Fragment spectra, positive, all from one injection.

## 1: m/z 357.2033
357.204	100 (C20H30NaO4+ (precursor))
74.097	17
270.221	14
137.060	12 (C8H9O2+)
213.127	10 (C15H17O+)
312.232	6
151.039	5 (C8H7O3+)
109.101	5 (C8H13+)
107.086	5 (C8H11+)
313.180	4
231.101	4 (C14H15O3+)
95.086	4 (C7H11+)
81.070	4 (C6H9+)
187.112	4 (C13H15O+)
147.081	3
121.101	3
119.086	3 (C9H11+)
93.070	3 (C7H9+)
69.071	3 (C5H9+)
133.101	3
157.101	3 (C12H13+)
171.116	3
175.075	2 (C11H11O2+)
189.091	2 (C12H13O2+)
145.101	2
135.081	2 (C9H11O+)
131.086	2
159.081	2 (C11H11O+)
Assignment: Likely formula C20H30O4 ([M+Na]+, ion C20H30NaO4+). RT 6.5 min.

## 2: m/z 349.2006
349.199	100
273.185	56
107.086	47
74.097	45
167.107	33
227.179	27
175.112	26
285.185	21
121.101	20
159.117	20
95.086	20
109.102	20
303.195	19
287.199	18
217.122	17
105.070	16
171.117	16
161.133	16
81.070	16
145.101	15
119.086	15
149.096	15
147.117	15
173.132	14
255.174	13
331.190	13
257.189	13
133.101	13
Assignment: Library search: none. No formula scored well. Precursor loses H2O to 331.190, CH2O2 to 303.195, CH2O2 + H2O to 285.185. By mass alone: 173.132 C13H17+, 171.117 C13H15+, 161.133 C12H17+, 119.086 C9H11+, 109.102 C8H13+, 107.086 C8H11+, 105.070 C8H9+, 95.086 C7H11+, 81.070 C6H9+. RT 6.8 min.

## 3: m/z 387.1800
151.075	100 (C9H11O2+)
177.091	14 (C11H13O2+)
152.079	11
74.097	10
319.132	5 (C21H19O3+)
121.065	4 (C8H9O+)
Assignment: [M+H]+ of C22H26O6; best candidate, uncertain: Arctigenin methyl ether, COc1ccc(CC2COC(=O)C2Cc2ccc(OC)c(OC)c2)cc1OC. Likely class: Furanoid lignans. RT 6.7 min.
Candidates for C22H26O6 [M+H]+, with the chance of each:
- Arctigenin methyl ether, COc1ccc(CC2COC(=O)C2Cc2ccc(OC)c(OC)c2)cc1OC: 52%
- not listed: 48%

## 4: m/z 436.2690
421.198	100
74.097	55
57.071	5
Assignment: Composition C24H38NO6+; not identified further. This scan alone may not settle the call. Some main peaks are unassigned, so the spectrum may be mixed. RT 6.6 min.

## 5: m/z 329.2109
269.190	100 (C19H25O+)
311.200	46 (C21H27O2+)
285.184	39 (C19H25O2+)
267.174	36 (C19H23O+)
203.107	33 (C13H15O2+)
251.179	25 (C19H23+)
270.193	23
59.050	22 (C3H7O+)
225.127	21 (C16H17O+)
211.148	19 (C16H19+)
187.112	19 (C13H15O+)
329.211	18 (C21H29O3+ (precursor))
257.190	17 (C18H25O+)
95.086	16 (C7H11+)
213.127	16 (C15H17O+)
121.029	16 (C7H5O2+)
175.112	16 (C12H15O+)
147.080	15
145.101	15
227.143	14 (C16H19O+)
312.203	14
163.076	14 (C10H11O2+)
155.086	14 (C12H11+)
107.086	14 (C8H11+)
171.117	13 (C13H15+)
195.117	13 (C15H15+)
183.117	12 (C14H15+)
215.107	12 (C14H15O2+)
Assignment: Likely formula C21H28O3 ([M+H]+, ion C21H29O3+). RT 6.8 min.
Candidates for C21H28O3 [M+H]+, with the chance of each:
- methyl 7-oxodehydroabietate, COC(=O)C1(C)CCCC2(C)c3ccc(C(C)C)cc3C(=O)CC12: 7%
- C=C(C)c1cc(O)cc2c1CCC1C(C)(C(=O)OC)CCCC21C: 3%
- not listed: 90%

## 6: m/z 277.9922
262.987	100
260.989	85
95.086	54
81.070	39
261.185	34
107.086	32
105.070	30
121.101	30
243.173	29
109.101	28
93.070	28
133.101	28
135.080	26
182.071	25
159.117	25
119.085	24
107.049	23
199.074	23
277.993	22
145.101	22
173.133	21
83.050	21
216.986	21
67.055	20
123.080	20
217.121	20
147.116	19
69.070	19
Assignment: Composition C11H9BrN3O+; not identified further. This scan alone may not settle the call. Some main peaks are unassigned, so the spectrum may be mixed. RT 6.6 min.

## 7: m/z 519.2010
74.097	100
137.060	53 (C8H9O2+)
175.075	47 (C11H11O2+)
147.044	18 (C9H7O2+)
151.039	11 (C8H7O3+)
487.178	11
57.071	11 (C4H9+)
267.101	10 (C17H15O3+)
107.086	10 (C8H11+)
161.060	8 (C10H9O2+)
109.101	8 (C8H13+)
81.070	7 (C6H9+)
95.086	7 (C7H11+)
121.101	7
353.172	6
119.086	6 (C9H11+)
149.096	6
162.067	6
133.102	6
163.075	5 (C10H11O2+)
93.070	5 (C7H9+)
173.060	5 (C11H9O2+)
131.049	5 (C9H7O+)
145.101	5
217.028	5
147.117	5
107.049	5 (C7H7O+)
159.116	5
Assignment: Tentative composition C30H31O8+. RT 6.6 min.

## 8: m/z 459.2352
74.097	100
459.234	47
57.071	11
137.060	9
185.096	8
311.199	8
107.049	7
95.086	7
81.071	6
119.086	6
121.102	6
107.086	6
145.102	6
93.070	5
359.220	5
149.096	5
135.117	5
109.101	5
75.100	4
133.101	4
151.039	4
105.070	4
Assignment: Tentative composition C24H36NaO7+. Another ion of the same compound would help confirm this. Some main peaks are unassigned, so the spectrum may be mixed. RT 6.6 min.

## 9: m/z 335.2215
107.086	100 (C8H11+)
74.097	89
335.221	86 (C20H31O4+ (precursor))
121.101	85
95.086	80 (C7H11+)
109.101	74 (C8H13+)
271.205	70 (C19H27O+)
175.112	69 (C12H15O+)
173.133	64 (C13H17+)
81.070	63 (C6H9+)
93.070	62 (C7H9+)
145.101	62
201.163	60 (C15H21+)
147.117	58
159.117	56
119.086	55 (C9H11+)
105.070	54 (C8H9+)
107.049	52 (C7H7O+)
133.101	49
187.148	47 (C14H19+)
149.096	47
69.070	46 (C5H9+)
233.117	44 (C14H17O3+)
71.050	44 (C4H7O+)
273.184	44
189.128	42 (C13H17O+)
289.216	41 (C19H29O2+)
135.117	41 (C10H15+)
Assignment: Likely formula C20H30O4 ([M+H]+, ion C20H31O4+). RT 6.8 min.

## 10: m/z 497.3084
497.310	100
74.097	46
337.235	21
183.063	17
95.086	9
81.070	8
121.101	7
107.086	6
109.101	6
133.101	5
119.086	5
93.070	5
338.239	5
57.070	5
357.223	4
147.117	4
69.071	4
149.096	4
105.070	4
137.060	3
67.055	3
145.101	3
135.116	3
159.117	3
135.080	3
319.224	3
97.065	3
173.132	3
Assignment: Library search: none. No formula scored well. By mass alone: 173.132 C13H17+, 119.086 C9H11+, 109.101 C8H13+, 107.086 C8H11+, 105.070 C8H9+, 97.065 C6H9O+, 95.086 C7H11+, 93.070 C7H9+, 81.070 C6H9+, 74.097 C4H12N+. RT 6.7 min.

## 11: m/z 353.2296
353.229	100 (C18H34NaO5+ (precursor))
74.097	20
137.060	4 (C8H9O2+)
107.086	4 (C8H11+)
95.086	4 (C7H11+)
121.101	4
81.070	4 (C6H9+)
109.101	4 (C8H13+)
93.070	3 (C7H9+)
57.070	3 (C4H9+)
145.101	3
133.101	2
119.086	2 (C9H11+)
173.132	2 (C13H17+)
151.039	2
147.117	2
123.081	2 (C8H11O+)
251.179	2
69.070	2 (C5H9+)
107.049	2 (C7H7O+)
159.117	2
105.070	2 (C8H9+)
167.106	2 (C10H15O2+)
131.085	2
149.096	2
109.065	2 (C7H9O+)
71.050	2 (C4H7O+)
95.049	1 (C6H7O+)
Assignment: Tentative composition C18H34NaO5+. Another ion of the same compound would help confirm this. RT 6.7 min.

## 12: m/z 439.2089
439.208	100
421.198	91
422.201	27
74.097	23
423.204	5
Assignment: Likely formula C24H32O6 ([M+Na]+, ion C24H32NaO6+). RT 6.6 min.

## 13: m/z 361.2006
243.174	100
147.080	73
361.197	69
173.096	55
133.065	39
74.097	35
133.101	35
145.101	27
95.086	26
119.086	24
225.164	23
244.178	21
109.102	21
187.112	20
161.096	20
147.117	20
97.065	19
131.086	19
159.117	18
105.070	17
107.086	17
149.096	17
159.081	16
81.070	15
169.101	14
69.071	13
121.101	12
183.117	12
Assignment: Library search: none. No formula scored well. By mass alone: 169.101 C13H13+, 119.086 C9H11+, 109.102 C8H13+, 107.086 C8H11+, 105.070 C8H9+, 97.065 C6H9O+, 95.086 C7H11+, 81.070 C6H9+, 74.097 C4H12N+. RT 6.7 min.

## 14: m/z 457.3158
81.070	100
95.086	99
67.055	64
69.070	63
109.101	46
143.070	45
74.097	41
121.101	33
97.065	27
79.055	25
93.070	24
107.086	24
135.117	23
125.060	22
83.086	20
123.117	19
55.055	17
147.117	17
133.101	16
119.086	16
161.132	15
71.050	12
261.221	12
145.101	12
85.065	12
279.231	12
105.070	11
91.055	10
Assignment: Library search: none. No formula scored well. By mass alone: 161.132 C12H17+, 143.070 C7H11O3+, 135.117 C10H15+, 125.060 C7H9O2+, 123.117 C9H15+, 119.086 C9H11+, 109.101 C8H13+, 107.086 C8H11+, 105.070 C8H9+, 97.065 C6H9O+, 95.086 C7H11+, 93.070 C7H9+, 91.055 C7H7+, 85.065 C5H9O+, 83.086 C6H11+, 81.070 C6H9+, 79.055 C6H7+, 74.097 C4H12N+. RT 6.7 min.

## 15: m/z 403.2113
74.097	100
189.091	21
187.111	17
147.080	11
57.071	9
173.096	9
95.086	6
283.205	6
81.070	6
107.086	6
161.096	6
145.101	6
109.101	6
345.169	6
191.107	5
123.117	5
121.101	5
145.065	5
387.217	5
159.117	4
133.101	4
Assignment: Tentative composition C23H31O6+. This scan alone may not settle the call. Some main peaks are unassigned, so the spectrum may be mixed. RT 6.7 min.

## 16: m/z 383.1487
74.097	100
219.101	92 (C13H15O3+)
189.091	43 (C12H13O2+)
167.107	33 (C10H15O2+)
173.096	27 (C12H13O+)
197.096	25 (C14H13O+)
95.086	25 (C7H11+)
159.080	24 (C11H11O+)
107.086	23 (C8H11+)
155.085	18 (C12H11+)
201.091	17 (C13H13O2+)
220.105	16
81.070	15 (C6H9+)
131.086	14
267.174	14 (C19H23O+)
121.102	13
109.102	12 (C8H13+)
174.067	12 (C11H10O2+•)
137.059	11 (C8H9O2+)
175.075	11 (C11H11O2+)
285.184	11
129.070	10 (C10H9+)
105.070	10 (C8H9+)
119.086	10 (C9H11+)
149.096	10
171.081	10 (C12H11O+)
57.070	9 (C4H9+)
157.065	9 (C11H9O+)
Assignment: Tentative composition C22H23O6+. Another ion of the same compound would help confirm this. RT 6.8 min.

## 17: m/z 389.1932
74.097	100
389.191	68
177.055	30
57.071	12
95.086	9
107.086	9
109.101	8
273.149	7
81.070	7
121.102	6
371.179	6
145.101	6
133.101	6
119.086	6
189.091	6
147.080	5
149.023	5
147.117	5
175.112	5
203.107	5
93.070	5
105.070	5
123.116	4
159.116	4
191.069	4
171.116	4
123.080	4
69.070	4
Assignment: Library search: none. No formula scored well. By mass alone: 119.086 C9H11+, 109.101 C8H13+, 107.086 C8H11+, 95.086 C7H11+, 81.070 C6H9+, 74.097 C4H12N+. RT 6.5 min.

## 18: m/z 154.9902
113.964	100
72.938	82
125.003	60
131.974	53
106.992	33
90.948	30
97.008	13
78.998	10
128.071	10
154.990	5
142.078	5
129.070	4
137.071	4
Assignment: Probably not a sample metabolite as such: iron adduct ion, FeC4H7N2O+. RT 6.6 min.

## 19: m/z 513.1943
74.097	100
281.099	49 (C12H18NaO6+)
195.063	31 (C8H12NaO4+)
367.136	21 (C16H24NaO8+)
81.070	21 (C6H9+)
255.083	21
95.086	19 (C7H11+)
341.121	19 (C14H22NaO8+)
107.086	17 (C8H11+)
217.046	16
109.101	14 (C8H13+)
121.102	13
119.086	13 (C9H11+)
93.070	12 (C7H9+)
153.091	12 (C9H13O2+)
133.101	11
361.125	11
137.060	10 (C8H9O2+)
57.070	10 (C4H9+)
149.096	9
453.176	9 (C22H29O10+)
67.055	9 (C5H7+)
145.101	9
427.158	8 (C18H28NaO10+)
131.085	8
135.080	8 (C9H11O+)
123.081	7 (C8H11O+)
157.101	7 (C12H13+)
Assignment: Likely formula C22H34O12 ([M+Na]+, ion C22H34NaO12+). Likely class: Carboxylic acids and derivatives. This scan alone may not settle the call. RT 6.8 min.
Candidates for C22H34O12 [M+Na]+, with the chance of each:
- CC(=O)OC(C)CC(=O)OC(C)CC(=O)OC(C)CC(=O)OC(C)CC(=O)OC(C)CC(=O)O (in silico): 11%
- not listed: 89%

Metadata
Source given for the study: environmental samples
Instrument: Q Exactive HF
Preparation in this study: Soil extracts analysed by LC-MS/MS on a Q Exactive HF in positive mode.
Material: forest soil
Setting: forest
Method: positive mode LC-MS/MS, Q Exactive HF
Title: Tuebingen Forest Soil Meta-Metabolome
